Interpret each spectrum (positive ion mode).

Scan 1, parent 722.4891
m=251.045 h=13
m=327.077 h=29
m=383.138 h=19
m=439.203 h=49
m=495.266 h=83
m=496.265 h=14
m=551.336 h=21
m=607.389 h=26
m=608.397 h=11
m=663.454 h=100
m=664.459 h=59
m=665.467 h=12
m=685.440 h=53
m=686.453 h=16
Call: Ion formula probably C44H69NO5P+. RT = 9.5 min.
Peak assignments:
- 251.045: C12H12O4P+
- 383.138: C22H24O4P+
- 439.203: C26H32O4P+
- 495.266: C30H40O4P+
- 496.265: C29H39NO4P+
- 607.389: C38H56O4P+
- 663.454: C42H64O4P+ loss of C2H5NO
- 665.467: C42H66O4P+ loss of C2H3NO

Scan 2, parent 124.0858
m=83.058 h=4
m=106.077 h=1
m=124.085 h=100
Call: The ion is C6H10N3+. This scan alone may not settle the call. RT = 9.9 min

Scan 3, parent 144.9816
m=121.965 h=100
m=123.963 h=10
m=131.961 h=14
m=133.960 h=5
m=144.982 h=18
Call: Likely inorganic or metal-containing ion. RT = 9.9 min

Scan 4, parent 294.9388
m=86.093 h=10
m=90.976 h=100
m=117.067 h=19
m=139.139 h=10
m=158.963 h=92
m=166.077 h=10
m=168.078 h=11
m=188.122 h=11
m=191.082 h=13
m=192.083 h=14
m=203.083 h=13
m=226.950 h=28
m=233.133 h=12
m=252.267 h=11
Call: Formula: undetermined. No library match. RT = 10.0 min

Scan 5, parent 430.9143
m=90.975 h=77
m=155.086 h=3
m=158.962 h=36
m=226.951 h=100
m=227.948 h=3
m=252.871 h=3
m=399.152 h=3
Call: Likely inorganic or metal-containing ion. RT = 10.0 min

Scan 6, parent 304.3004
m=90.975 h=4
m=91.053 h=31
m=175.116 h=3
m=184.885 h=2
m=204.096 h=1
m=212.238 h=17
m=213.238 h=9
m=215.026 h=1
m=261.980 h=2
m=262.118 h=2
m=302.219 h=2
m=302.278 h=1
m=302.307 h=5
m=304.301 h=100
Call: The ion is C21H38N+. Likely class: Benzene and substituted derivatives. This scan alone may not settle the call. RT = 10.0 min.
Peak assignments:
- 91.053: C7H7+
- 212.238: C14H30N+ loss of C7H8
- 304.301: C21H38N+ (precursor)

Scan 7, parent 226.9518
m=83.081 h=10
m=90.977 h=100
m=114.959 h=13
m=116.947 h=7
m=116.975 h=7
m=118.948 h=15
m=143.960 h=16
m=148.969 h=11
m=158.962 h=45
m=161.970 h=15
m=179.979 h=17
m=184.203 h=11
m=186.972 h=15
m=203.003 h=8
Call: Probably not a sample metabolite as such: salt cluster ion, C3H3O6Na4+. This scan alone may not settle the call. RT = 10.0 min

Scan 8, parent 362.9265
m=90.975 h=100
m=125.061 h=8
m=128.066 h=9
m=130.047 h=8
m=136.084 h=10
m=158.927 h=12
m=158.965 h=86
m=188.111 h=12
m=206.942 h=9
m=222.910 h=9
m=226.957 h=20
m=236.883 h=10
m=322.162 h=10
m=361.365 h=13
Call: Likely inorganic or metal-containing ion. RT = 10.0 min

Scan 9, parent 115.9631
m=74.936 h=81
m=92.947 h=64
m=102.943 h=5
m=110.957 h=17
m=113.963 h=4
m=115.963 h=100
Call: Likely inorganic or metal-containing ion. RT = 10.0 min

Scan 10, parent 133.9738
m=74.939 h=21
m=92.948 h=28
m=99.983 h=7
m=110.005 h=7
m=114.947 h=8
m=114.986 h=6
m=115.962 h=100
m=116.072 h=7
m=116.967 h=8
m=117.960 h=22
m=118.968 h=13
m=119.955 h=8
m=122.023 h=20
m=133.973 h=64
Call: Likely inorganic or metal-containing ion. RT = 10.0 min

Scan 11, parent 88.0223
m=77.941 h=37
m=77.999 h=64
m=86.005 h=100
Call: Ion formula probably C3H6NS+. This scan alone may not settle the call. RT = 10.1 min

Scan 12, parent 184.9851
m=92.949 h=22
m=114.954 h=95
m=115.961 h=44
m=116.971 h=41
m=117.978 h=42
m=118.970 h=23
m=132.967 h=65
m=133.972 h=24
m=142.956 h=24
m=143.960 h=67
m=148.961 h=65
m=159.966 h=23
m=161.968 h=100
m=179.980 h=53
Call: Likely inorganic or metal-containing ion. RT = 10.1 min

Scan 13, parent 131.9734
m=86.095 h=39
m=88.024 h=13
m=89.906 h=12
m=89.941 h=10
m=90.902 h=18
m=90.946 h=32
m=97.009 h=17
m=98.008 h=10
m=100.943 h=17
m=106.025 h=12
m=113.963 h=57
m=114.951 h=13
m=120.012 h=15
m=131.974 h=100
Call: Likely inorganic or metal-containing ion. This scan alone may not settle the call. RT = 10.1 min

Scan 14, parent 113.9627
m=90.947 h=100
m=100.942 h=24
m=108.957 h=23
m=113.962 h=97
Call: Likely inorganic or metal-containing ion. This scan alone may not settle the call. RT = 10.1 min

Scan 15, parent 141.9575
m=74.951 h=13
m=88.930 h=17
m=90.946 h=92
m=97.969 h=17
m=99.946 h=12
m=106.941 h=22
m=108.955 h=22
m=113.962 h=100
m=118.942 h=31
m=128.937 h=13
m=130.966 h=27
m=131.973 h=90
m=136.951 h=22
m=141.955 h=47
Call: Likely inorganic or metal-containing ion. RT = 10.2 min

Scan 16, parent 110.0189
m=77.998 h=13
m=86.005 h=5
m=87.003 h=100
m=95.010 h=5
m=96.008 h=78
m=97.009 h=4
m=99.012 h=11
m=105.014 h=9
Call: Probably not a sample metabolite as such: magnesium adduct ion, MgC2H7O2Na+. RT = 10.2 min

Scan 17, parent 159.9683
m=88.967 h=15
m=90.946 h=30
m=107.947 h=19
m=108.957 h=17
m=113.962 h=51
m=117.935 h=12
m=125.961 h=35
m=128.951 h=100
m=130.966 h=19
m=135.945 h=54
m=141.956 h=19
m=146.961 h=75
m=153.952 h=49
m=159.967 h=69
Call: Likely inorganic or metal-containing ion. This scan alone may not settle the call. RT = 10.3 min

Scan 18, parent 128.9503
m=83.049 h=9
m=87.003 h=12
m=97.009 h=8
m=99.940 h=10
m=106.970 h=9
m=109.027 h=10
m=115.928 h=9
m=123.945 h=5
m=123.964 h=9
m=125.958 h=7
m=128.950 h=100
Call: Ion formula probably C2H3Cl2O2+. This scan alone may not settle the call. RT = 10.3 min

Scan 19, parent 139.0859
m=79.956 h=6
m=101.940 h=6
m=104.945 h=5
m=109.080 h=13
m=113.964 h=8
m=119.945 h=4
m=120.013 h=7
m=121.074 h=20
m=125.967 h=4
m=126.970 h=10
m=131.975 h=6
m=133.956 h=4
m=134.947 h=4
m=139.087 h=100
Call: Ion formula probably C7H11N2O+. This scan alone may not settle the call. RT = 10.3 min

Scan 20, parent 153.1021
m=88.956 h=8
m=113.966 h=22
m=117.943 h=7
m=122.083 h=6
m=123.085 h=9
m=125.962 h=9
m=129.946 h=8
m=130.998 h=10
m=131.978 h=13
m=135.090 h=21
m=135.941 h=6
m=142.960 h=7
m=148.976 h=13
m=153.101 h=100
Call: Ion formula probably C8H13N2O+. This scan alone may not settle the call. RT = 10.3 min

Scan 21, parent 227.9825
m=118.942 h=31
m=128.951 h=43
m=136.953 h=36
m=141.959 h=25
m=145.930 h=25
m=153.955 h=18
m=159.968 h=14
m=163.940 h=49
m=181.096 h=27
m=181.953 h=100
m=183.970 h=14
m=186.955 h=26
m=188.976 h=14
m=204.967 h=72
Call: Likely inorganic or metal-containing ion. This scan alone may not settle the call. RT = 10.3 min

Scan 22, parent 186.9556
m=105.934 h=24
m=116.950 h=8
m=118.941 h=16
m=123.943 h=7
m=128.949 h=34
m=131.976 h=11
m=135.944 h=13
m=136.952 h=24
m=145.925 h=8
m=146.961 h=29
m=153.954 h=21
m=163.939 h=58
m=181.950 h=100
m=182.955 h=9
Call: Likely inorganic or metal-containing ion. RT = 10.3 min

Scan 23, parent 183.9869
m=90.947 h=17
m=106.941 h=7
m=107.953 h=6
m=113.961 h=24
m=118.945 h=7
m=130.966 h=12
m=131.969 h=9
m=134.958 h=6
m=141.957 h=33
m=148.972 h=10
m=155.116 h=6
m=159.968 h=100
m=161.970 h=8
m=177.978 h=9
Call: Likely inorganic or metal-containing ion. RT = 10.4 min

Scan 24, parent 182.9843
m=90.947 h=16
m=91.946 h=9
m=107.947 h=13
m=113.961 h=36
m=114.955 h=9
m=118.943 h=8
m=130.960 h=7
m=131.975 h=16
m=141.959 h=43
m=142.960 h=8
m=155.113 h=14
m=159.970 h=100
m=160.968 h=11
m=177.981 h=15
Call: Likely inorganic or metal-containing ion. RT = 10.4 min

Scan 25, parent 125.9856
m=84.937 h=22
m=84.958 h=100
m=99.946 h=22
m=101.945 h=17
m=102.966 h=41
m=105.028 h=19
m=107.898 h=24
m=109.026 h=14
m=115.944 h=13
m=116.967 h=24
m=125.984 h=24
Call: Likely inorganic or metal-containing ion. This scan alone may not settle the call. RT = 10.4 min

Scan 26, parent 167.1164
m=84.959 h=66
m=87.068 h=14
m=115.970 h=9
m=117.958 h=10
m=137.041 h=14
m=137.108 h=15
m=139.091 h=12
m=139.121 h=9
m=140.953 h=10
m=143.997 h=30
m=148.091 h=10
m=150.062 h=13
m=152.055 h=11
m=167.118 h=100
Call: Ion formula probably C9H15N2O+. This scan alone may not settle the call. Much of the strong signal is not assigned to this ion. RT = 10.4 min

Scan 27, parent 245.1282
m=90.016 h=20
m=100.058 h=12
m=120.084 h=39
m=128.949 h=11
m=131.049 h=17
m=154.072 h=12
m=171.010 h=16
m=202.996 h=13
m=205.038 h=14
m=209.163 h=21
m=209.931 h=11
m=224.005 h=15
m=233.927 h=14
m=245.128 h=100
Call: Ion formula probably C14H17N2O2+. Much of the strong signal is not assigned to this ion. RT = 10.4 min

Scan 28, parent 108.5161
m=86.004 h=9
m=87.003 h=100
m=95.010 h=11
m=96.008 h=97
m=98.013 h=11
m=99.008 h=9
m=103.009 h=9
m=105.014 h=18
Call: Formula: undetermined. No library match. RT = 10.7 min

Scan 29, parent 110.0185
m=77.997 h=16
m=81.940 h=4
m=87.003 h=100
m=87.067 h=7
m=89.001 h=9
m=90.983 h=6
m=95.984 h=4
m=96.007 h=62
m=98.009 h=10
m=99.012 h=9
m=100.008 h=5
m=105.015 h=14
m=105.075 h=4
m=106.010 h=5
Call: Probably not a sample metabolite as such: magnesium adduct ion, MgC2H7O2Na+. RT = 10.9 min

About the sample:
Acquired on: maXis 4G
Run type: blank
Study: AMG Bloom Attack
Accession: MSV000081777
